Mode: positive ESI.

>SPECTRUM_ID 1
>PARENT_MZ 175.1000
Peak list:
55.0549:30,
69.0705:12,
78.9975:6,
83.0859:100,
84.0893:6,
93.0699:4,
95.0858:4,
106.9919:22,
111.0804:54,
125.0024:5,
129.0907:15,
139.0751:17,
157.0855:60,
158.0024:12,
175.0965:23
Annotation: Low-mass fragments fit 83.0859 C6H11+, 69.0705 C5H9+, 55.0549 C4H7+. Retention 463 s.

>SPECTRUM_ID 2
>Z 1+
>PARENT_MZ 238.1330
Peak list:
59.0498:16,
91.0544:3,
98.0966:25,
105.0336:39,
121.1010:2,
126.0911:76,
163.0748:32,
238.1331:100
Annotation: Low-mass fragments fit 98.0966 C6H12N+, 59.0498 C3H7O+. Retention 470 s.

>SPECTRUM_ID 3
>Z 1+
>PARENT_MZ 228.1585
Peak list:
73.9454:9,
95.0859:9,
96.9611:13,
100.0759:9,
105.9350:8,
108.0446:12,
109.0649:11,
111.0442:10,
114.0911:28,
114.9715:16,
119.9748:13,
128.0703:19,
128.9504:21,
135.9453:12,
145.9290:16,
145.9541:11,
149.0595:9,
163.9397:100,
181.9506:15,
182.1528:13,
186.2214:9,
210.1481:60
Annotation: C12H22NO3+; most likely C12H21NO3 as [M+H]+. No structure assigned. Some main peaks are unassigned, so the spectrum may be mixed. Retention 479 s.

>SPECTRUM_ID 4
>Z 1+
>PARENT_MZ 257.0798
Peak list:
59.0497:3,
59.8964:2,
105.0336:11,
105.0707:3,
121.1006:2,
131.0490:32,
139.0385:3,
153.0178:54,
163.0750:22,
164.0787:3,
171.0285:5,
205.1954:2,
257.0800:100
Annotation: Likely Pinocembrin, O=C1CC(c2ccccc2)Oc2cc(O)cc(O)c21 (C15H12O4, [M+H]+). Retention 485 s.
Structure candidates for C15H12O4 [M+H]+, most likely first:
Pinocembrin, O=C1CC(c2ccccc2)Oc2cc(O)cc(O)c21: 0.78
Pinocembrin chalcone, O=C(C=Cc1ccccc1)c1c(O)cc(O)cc1O: 0.06
something else: 0.16
Fragment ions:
59.0497 C3H7O+ (loss of C12H6O3)
105.0336 C7H5O+ benzoyl
105.0707 C8H9+ (loss of C7H4O4)
131.0490 C9H7O+ (loss of C6H6O3)
139.0385 C7H7O3+ (loss of C8H6O)
153.0178 C7H5O4+ (loss of C8H8)
257.0800 precursor

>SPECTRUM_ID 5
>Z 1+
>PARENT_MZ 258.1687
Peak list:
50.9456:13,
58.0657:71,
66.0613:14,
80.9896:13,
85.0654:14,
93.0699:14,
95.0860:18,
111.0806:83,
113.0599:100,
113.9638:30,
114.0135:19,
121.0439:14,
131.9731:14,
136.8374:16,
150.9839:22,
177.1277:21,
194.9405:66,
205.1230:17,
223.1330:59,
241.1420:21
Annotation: Tentative composition C13H24NO4+. Retention 497 s.
Fragment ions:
58.0657 C3H8N+
85.0654 C5H9O+ (loss of C8H15NO3)
93.0699 C7H9+ (loss of C6H15NO4)
95.0860 C7H11+ (loss of C6H13NO4)
111.0806 C7H11O+ (loss of C6H13NO3)
113.0599 C6H9O2+ (loss of C7H15NO2)
177.1277 C12H17O+ (loss of CH7NO3)
205.1230 C13H17O2+ (loss of 2 H2O + NH3)
223.1330 C13H19O3+ (loss of H2O + NH3)
241.1420 C13H21O4+ (loss of NH3)

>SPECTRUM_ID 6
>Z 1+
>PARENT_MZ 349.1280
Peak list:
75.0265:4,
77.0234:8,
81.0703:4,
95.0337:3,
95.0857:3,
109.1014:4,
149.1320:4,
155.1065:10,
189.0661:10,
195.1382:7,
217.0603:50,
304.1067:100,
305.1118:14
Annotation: Losses from the precursor: CH3NO to 304.1067. Low-mass fragments fit 77.0234 C2H5O3+. Retention 506 s.

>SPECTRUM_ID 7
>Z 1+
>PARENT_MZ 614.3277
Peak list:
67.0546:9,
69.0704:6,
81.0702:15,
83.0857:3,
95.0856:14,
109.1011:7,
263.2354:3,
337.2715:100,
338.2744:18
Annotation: Probably LPI 18:2, C27H49O12P, as [M+NH4]+. Retention 510 s.
Fragment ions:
67.0546 C5H7+
69.0704 C5H9+
81.0702 C6H9+
95.0856 C7H11+
109.1011 C8H13+
337.2715 C21H37O3+

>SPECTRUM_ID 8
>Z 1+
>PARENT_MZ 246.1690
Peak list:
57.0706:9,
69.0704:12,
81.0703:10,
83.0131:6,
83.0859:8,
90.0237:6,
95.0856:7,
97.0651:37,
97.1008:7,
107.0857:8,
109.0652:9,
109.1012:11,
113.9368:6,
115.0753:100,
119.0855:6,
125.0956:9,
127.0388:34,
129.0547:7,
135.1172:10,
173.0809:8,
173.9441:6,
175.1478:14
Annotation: Tentative composition C12H24NO4+. Retention 527 s.
Fragment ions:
57.0706 C4H9+ (loss of C8H15NO4)
69.0704 C5H9+ (loss of C7H15NO4)
81.0703 C6H9+ (loss of C6H15NO4)
83.0131 C4H3O2+ (loss of C8H21NO2)
83.0859 C6H11+ (loss of C6H13NO4)
95.0856 C7H11+ (loss of C5H13NO4)
97.0651 C6H9O+ (loss of C6H15NO3)
97.1008 C7H13+ (loss of C5H11NO4)
107.0857 C8H11+ (loss of C4H13NO4)
109.0652 C7H9O+ (loss of C5H15NO3)
109.1012 C8H13+ (loss of C4H11NO4)
115.0753 C6H11O2+ (loss of C6H13NO2)
119.0855 C9H11+ (loss of C3H13NO4)
125.0956 C8H13O+ (loss of C4H11NO3)
127.0388 C6H7O3+ (loss of C6H17NO)
129.0547 C6H9O3+ (loss of C6H15NO)
135.1172 C10H15+ (loss of C2H9NO4)
173.0809 C8H13O4+ (loss of C4H11N)

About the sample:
Listed for the study as a whole: Bacteria, Fungi
Mass spectrometer: Q Exactive Plus
Material: building material coupon swab
Setting: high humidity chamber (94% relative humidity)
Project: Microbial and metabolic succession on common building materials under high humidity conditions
Keywords: metabolomics, built environment
Repository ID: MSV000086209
